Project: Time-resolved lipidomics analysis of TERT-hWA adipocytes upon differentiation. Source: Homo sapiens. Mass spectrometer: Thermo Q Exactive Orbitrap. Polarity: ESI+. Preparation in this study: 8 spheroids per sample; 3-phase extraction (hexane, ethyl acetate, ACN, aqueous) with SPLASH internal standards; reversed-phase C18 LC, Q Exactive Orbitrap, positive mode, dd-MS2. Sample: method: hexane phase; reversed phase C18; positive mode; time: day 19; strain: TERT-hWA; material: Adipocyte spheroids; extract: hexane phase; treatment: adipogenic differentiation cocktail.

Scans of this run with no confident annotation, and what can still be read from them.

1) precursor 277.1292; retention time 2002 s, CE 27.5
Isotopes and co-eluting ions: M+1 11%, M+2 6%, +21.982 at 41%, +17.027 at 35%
strong (>30%): 157.050 [C7H9O4+]
medium (5-30%): 97.006 174.113 133.050 [C5H9O4+] 97.009
weak (<5%): 151.997 179.107 [C11H15O2+ (loss of CH6O5)] 205.098
Annotation: Likely Triethyl citrate, CCOC(=O)CC(O)(CC(=O)OCC)C(=O)OCC (C12H20O7, [M+H]+). Class: Carboxylic acids and derivatives. This scan alone may not settle the call.
Possible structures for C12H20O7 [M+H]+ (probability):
- 82% Triethyl citrate, CCOC(=O)CC(O)(CC(=O)OCC)C(=O)OCC
- 18% not listed

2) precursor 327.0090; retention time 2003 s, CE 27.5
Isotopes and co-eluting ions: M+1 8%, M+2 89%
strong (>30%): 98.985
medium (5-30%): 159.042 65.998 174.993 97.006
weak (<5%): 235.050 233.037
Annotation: Best ion formula, uncertain: C9H19Cl3O4P+.

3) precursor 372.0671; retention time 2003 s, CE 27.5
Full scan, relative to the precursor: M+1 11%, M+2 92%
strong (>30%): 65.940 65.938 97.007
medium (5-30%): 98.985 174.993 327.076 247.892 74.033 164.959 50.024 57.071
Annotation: Reads as inorganic or metal-containing ion. This scan alone may not settle the call.
